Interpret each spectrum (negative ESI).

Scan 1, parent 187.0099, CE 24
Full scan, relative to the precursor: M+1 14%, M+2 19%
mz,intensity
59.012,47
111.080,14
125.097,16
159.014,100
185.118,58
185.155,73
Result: Precursor loses CO to 159.014. Formula: undetermined. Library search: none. Retention 4.1 min.

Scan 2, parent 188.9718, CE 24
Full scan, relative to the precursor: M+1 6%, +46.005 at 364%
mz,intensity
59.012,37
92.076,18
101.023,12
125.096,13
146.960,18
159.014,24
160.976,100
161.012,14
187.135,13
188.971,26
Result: Precursor loses CO to 160.976, C2H2O to 146.960. Formula: undetermined. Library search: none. Retention 4.1 min.

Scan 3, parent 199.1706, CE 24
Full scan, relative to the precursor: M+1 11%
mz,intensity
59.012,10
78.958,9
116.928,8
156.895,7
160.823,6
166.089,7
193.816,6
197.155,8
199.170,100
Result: Ion formula probably C12H23O2-. This scan alone may not settle the call. Retention 4.1 min.

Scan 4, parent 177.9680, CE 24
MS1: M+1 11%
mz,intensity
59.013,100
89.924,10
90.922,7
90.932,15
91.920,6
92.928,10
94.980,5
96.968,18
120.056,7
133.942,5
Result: Reads as inorganic or metal-containing ion. Retention 4.2 min.

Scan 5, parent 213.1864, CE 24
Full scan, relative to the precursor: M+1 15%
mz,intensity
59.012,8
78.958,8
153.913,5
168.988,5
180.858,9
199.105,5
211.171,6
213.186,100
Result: Ion formula probably C13H25O2-. This scan alone may not settle the call. Retention 4.2 min.

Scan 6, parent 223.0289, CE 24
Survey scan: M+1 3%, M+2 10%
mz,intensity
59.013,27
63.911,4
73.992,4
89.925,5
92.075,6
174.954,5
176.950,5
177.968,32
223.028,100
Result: Reads as inorganic or metal-containing ion. Retention 4.2 min.

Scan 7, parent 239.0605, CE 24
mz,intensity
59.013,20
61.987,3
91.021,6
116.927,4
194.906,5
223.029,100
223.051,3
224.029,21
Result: Candidate ion formulas, none certain: C9H11N4O2S- (score 0.31, explains 48%). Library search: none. The spectrum may be mixed. Retention 4.2 min.

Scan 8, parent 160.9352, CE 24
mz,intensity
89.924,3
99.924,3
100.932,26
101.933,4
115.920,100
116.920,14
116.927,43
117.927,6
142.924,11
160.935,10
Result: Reads as inorganic or metal-containing ion. The spectrum may be mixed. Retention 4.3 min.

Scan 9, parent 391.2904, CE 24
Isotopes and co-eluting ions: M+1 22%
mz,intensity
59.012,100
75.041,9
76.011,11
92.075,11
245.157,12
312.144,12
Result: Candidate ion formulas, none certain: C21H43O4S- (score 0.08, explains 51%). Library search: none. Retention 4.3 min.

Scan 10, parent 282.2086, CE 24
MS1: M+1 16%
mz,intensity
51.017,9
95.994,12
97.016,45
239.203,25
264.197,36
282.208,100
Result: Composition C16H28NO3-; not identified further. This scan alone may not settle the call. Retention 4.3 min.
Fragment ions: m/z 282.208 C16H28NO3- (precursor); m/z 264.197 C16H26NO2-; m/z 239.203 C15H27O2-

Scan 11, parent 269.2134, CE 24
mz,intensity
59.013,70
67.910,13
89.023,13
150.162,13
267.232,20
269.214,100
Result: Ion formula probably C16H29O3-. This scan alone may not settle the call. The spectrum may be mixed. Retention 4.3 min.
Fragment ions: m/z 269.214 C16H29O3- (precursor); m/z 59.013 C2H3O2-

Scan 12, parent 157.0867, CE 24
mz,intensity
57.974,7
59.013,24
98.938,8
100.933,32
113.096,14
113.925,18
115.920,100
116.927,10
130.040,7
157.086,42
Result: Formula: undetermined. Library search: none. The spectrum may be mixed. Retention 4.4 min.

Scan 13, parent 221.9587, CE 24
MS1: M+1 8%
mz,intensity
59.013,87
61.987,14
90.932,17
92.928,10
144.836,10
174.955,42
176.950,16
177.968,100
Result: Reads as inorganic or metal-containing ion. Retention 4.5 min.

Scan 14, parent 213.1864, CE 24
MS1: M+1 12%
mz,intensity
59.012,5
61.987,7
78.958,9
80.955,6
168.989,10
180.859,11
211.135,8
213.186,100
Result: Ion formula probably C13H25O2-. This scan alone may not settle the call. Retention 4.6 min.

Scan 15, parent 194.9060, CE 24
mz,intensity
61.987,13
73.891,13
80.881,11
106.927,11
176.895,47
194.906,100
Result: Reads as inorganic or metal-containing ion. Retention 4.6 min.

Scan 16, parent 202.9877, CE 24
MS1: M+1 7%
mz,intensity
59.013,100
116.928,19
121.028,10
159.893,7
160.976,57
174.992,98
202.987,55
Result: Precursor loses CO to 174.992, C2H2O to 160.976. Candidate ion formulas, none certain: C3H9O6P2- (score 0.59, explains 73%). If right, neutral C3H10O6P2, [M-H]-. If C3H9O6P2-: fragments: 174.992 C2H9O5P2-, 160.976 CH7O5P2-, 59.013 C2H3O2-. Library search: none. Retention 4.6 min.

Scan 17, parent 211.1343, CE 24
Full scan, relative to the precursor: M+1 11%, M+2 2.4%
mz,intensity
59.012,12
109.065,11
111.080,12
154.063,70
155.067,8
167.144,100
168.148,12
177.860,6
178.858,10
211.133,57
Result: Precursor loses CO2 to 167.144. Candidate ion formulas, none certain: C12H19O3- (score 0.84, explains 49%). If right, neutral C12H20O3, [M-H]-. If C12H19O3-: fragments: 167.144 C11H19O-, 109.065 C7H9O-. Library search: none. Retention 4.6 min.

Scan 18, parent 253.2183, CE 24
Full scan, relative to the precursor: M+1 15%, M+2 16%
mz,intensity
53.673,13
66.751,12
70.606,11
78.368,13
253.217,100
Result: Ion formula probably C16H29O2-. This scan alone may not settle the call. Retention 4.6 min.

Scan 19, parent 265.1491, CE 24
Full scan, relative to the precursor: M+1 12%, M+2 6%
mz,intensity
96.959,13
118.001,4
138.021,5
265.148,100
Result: [M-H]- of C12H26O4S; probably Dodecyl sulfate, CCCCCCCCCCCCOS(=O)(=O)O or a near isomer. Class: Organic sulfuric acids and derivatives. This scan alone may not settle the call. Retention 4.7 min.
Ranked candidates for C12H26O4S [M-H]-: Dodecyl sulfate, CCCCCCCCCCCCOS(=O)(=O)O (85%); something else (15%)
Fragment ions: m/z 265.148 C12H25O4S- (precursor); m/z 96.959 HO4S-

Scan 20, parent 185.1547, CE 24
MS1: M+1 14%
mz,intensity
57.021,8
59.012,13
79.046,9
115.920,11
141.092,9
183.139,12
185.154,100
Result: Ion formula probably C11H21O2-. Retention 4.7 min.

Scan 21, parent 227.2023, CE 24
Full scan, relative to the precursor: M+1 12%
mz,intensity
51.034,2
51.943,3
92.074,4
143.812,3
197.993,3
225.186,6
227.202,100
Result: Ion formula probably C14H27O2-. Retention 4.7 min.

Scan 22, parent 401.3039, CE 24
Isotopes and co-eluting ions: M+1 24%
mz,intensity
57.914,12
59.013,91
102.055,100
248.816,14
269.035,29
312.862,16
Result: Candidate ion formulas, none certain: C21H41N2O5- (score 0.32, explains 54%). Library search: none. Retention 4.7 min.

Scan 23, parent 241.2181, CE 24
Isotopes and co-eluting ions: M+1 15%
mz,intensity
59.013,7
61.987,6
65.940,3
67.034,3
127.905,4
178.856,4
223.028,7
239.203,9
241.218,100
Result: Ion formula probably C15H29O2-. Retention 4.7 min.

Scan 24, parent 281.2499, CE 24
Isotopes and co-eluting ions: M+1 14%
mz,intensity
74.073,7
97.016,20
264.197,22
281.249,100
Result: Ion formula probably C18H33O2-. This scan alone may not settle the call. Retention 4.8 min.

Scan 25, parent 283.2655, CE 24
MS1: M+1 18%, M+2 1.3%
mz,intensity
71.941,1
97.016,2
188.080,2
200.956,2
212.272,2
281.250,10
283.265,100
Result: Composition C18H35O2-; not identified further. Retention 4.8 min.

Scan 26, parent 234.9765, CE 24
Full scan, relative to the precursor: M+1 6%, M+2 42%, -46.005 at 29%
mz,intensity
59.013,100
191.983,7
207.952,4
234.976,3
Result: Candidate ion formulas, none certain: C6H4ClN2O6- (score 0.43, explains 67%). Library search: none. Retention 4.8 min.

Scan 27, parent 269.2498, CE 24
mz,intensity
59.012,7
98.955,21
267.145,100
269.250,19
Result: Ion formula probably C17H33O2-. This scan alone may not settle the call. Much of the strong signal is not assigned to this ion. The spectrum may be mixed. Retention 4.8 min.

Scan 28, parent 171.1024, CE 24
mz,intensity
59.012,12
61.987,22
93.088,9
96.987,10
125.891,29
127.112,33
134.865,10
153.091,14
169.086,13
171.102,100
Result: Ion formula probably C9H15O3-. This scan alone may not settle the call. The spectrum may be mixed. Retention 4.8 min.

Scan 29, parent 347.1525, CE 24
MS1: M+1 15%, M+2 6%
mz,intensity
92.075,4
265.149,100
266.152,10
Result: Candidate ion formulas, none certain: C16H27O6S- (score 0.43, explains 65%). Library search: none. Retention 4.8 min.

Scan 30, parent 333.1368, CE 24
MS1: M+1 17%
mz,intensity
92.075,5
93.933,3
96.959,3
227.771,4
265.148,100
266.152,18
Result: [M-H+HCOONa]- of C12H26O4S; probably Dodecyl sulfate, CCCCCCCCCCCCOS(=O)(=O)O or a near isomer. Class: Organic sulfuric acids and derivatives. This ion alone may not settle the call. Retention 4.8 min.
Fragment ions: m/z 265.148 C12H25O4S-

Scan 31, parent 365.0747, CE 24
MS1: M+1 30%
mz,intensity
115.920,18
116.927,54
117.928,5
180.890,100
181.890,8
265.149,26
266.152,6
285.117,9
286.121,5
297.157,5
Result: Reads as inorganic or metal-containing ion. Retention 4.8 min.

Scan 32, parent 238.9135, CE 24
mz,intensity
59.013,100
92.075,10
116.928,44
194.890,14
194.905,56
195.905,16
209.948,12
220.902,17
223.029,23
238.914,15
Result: Formula: undetermined. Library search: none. The spectrum may be mixed. Retention 4.8 min.

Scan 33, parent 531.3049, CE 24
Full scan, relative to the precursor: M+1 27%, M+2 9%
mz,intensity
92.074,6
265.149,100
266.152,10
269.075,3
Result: Ion formula probably C24H51O8S2-. Class: Organic sulfuric acids and derivatives. This ion alone may not settle the call. Retention 4.8 min.
Fragment ions: m/z 265.149 C12H25O4S-

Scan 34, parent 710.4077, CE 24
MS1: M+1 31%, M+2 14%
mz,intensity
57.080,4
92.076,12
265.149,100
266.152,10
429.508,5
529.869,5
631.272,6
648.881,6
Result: Candidate ion formulas, none certain: C30H65NO15P- (score 0.27, explains 60%); C37H61NO10P- (score 0.22, explains 60%). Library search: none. Retention 4.8 min.

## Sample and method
Source: Homo sapiens
Mass spectrometer: Thermo Q Exactive Orbitrap
Preparation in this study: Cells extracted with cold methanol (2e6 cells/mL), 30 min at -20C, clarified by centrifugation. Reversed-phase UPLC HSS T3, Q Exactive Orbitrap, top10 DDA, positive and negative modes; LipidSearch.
Strain: K562
Genotype: IFITM3 overexpression
Material: cultured cells
This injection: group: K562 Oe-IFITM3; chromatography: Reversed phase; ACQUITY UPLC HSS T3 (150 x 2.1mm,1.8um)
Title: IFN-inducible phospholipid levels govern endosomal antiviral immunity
